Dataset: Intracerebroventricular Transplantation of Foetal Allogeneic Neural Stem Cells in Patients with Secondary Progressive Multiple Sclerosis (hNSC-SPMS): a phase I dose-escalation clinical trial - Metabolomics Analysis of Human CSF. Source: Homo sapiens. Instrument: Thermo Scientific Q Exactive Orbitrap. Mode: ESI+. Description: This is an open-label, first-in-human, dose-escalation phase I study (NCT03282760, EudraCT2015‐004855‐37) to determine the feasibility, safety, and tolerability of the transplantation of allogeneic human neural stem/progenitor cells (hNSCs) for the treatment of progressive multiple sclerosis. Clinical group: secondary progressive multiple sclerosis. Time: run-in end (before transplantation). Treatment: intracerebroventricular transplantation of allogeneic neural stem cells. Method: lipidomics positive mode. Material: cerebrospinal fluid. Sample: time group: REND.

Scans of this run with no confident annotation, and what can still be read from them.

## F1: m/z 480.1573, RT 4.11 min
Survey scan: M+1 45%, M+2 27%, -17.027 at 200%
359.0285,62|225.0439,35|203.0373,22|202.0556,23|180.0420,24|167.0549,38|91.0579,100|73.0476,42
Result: Likely siloxane background ion.

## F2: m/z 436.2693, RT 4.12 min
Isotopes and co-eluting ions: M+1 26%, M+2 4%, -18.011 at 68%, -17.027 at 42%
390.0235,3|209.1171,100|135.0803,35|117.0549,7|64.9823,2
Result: Likely CC(C)OCC(O)COc1ccc(C(C)(C)c2ccc(OCC(O)CO)cc2)cc1 (C24H34O6, [M+NH4]+). Class: Benzene and substituted derivatives.
Assigned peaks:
  117.0549: C5H9O3+
  135.0803: C9H11O+
  209.1171: C12H17O3+
Structure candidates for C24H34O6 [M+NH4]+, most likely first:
  CC(C)OCC(O)COc1ccc(C(C)(C)c2ccc(OCC(O)CO)cc2)cc1, p=0.78
  something else, p=0.22

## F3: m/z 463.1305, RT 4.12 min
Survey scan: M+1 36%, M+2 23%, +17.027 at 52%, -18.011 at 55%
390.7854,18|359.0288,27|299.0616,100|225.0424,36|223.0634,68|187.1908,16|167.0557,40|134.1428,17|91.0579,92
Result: Best ion formula, uncertain: C23H22F3N2O3S+. Class: Organooxygen compounds.
Assigned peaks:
  91.0579: C4H11S+
  299.0616: C16H13NO3S+•
  359.0288: C17H9F2N2O3S+

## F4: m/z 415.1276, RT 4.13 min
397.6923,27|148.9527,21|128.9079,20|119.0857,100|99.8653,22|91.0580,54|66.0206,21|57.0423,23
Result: Likely siloxane background ion. This scan alone may not settle the call. The spectrum may be mixed.

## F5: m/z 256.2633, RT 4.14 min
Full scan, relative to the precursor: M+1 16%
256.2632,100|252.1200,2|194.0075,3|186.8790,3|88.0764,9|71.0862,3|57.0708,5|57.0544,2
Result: Likely formula C16H33NO ([M+H]+, ion C16H34NO+).
Assigned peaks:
  57.0708: C4H9+
  71.0862: C5H11+
  88.0764: C4H10NO+
  256.2632: precursor
Structure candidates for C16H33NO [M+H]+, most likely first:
  4-Dodecylmorpholine, CCCCCCCCCCCCN1CCOCC1, p=0.36
  something else, p=0.64

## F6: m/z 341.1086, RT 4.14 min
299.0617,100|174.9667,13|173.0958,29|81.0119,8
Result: Likely siloxane background ion. This scan alone may not settle the call.

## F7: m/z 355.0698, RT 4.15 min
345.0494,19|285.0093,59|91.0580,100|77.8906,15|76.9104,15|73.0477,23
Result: Likely siloxane background ion.

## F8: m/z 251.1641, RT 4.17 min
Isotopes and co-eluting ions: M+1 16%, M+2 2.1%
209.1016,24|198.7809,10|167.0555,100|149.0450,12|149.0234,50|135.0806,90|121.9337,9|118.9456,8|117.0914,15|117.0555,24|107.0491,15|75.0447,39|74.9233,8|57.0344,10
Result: Best ion formula, uncertain: C15H23O3+.
Assigned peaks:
  57.0344: C3H5O+
  75.0447: C3H7O2+
  107.0491: C7H7O+
  117.0555: C5H9O3+
  117.0914: C6H13O2+
  135.0806: C9H11O+

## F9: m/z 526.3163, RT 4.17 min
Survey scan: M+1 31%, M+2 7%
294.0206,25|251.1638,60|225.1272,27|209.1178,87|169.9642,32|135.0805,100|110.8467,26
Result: Likely formula C31H40O6 ([M+NH4]+, ion C31H44NO6+).
Assigned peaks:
  135.0805: C9H11O+
  209.1178: C12H17O3+
  225.1272: C16H17O+
  251.1638: C15H23O3+

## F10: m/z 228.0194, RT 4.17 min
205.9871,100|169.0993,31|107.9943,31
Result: Likely inorganic or metal-containing ion. This scan alone may not settle the call. The spectrum may be mixed.

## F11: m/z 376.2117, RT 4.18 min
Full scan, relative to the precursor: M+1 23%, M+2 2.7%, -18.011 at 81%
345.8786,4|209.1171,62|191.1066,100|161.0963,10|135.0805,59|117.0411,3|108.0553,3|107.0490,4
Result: Likely Bisphenol A (2,3-dihydroxypropyl) glycidyl ether, CC(C)(c1ccc(OCC(O)CO)cc1)c1ccc(OCC2CO2)cc1 (C21H26O5, [M+NH4]+). Class: Benzene and substituted derivatives.
Assigned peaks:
  135.0805: C9H11O+
  161.0963: C11H13O+
  191.1066: C12H15O2+ from *C(C)(C)c1ccc(OCC2CO2)cc1
  209.1171: C12H17O3+ from *C(C)(C)c1ccc(OCC(O)CO)cc1
Structure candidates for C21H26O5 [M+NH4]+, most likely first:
  Bisphenol A (2,3-dihydroxypropyl) glycidyl ether, CC(C)(c1ccc(OCC(O)CO)cc1)c1ccc(OCC2CO2)cc1, p=0.88
  something else, p=0.12

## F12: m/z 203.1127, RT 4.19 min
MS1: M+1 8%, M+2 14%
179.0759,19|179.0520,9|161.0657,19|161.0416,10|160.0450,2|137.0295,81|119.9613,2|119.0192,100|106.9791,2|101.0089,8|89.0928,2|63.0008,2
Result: Reads as magnesium adduct ion (MgC8H19O4+).

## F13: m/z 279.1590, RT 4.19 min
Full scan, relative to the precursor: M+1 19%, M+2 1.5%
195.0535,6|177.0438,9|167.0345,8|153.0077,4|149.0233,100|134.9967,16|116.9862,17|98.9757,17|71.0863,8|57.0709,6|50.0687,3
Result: Tentatively MEHP, CCCCC(CC)COC(=O)c1ccccc1C(=O)O (C16H22O4, [M+H]+).
Assigned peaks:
  57.0709: C4H9+
  71.0863: C5H11+
  149.0233: C8H5O3+
  167.0345: C8H7O4+
Structure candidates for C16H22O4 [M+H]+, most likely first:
  MEHP, CCCCC(CC)COC(=O)c1ccccc1C(=O)O, p=0.55
  Dibutyl phthalate, CCCCOC(=O)c1ccccc1C(=O)OCCCC, p=0.08
  Octyl hydrogen phthalate, CCCCCCCCOC(=O)c1ccccc1C(=O)O, p=0.06
  Diisobutyl phthalate, CC(C)COC(=O)c1ccccc1C(=O)OCC(C)C, p=0.04
  something else, p=0.27

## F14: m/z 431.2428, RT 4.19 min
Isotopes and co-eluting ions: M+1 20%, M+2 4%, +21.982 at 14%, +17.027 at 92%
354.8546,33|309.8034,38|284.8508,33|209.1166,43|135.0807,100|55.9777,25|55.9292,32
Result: Best ion formula, uncertain: C25H35O6+. This scan alone may not settle the call. Some main peaks are unassigned, so the spectrum may be mixed.

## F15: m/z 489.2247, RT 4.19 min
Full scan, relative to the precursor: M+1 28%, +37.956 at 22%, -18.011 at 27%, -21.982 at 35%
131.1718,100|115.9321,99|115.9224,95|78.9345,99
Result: The ion is C28H34NaO6+. Another ion of the same compound would help confirm this. Some main peaks are unassigned, so the spectrum may be mixed.

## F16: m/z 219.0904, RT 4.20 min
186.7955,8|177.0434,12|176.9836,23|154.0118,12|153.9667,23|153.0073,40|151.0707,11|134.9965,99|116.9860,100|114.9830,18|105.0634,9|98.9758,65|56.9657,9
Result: Reads as calcium adduct ion (CaC8H19O4+). The spectrum may be mixed.

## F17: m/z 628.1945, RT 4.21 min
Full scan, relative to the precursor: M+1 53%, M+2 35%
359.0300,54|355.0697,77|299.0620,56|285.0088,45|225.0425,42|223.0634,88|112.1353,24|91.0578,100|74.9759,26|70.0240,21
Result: Likely siloxane background ion.

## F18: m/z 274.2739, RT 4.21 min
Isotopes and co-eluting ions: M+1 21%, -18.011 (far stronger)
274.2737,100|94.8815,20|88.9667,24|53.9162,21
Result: Best ion formula, uncertain: C16H36NO2+.

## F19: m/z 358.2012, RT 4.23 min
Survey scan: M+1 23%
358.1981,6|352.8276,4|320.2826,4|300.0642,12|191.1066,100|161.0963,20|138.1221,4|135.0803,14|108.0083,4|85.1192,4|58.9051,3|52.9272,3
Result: Likely Bisphenol A diglycidyl ether, CC(C)(c1ccc(OCC2CO2)cc1)c1ccc(OCC2CO2)cc1 (C21H24O4, [M+NH4]+). Class: Benzene and substituted derivatives.
Assigned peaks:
  135.0803: C9H11O+
  161.0963: C11H13O+
  191.1066: C12H15O2+ from *C(C)(C)c1ccc(OCC2CO2)cc1
Structure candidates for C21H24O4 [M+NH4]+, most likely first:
  Bisphenol A diglycidyl ether, CC(C)(c1ccc(OCC2CO2)cc1)c1ccc(OCC2CO2)cc1, p=0.88
  something else, p=0.12
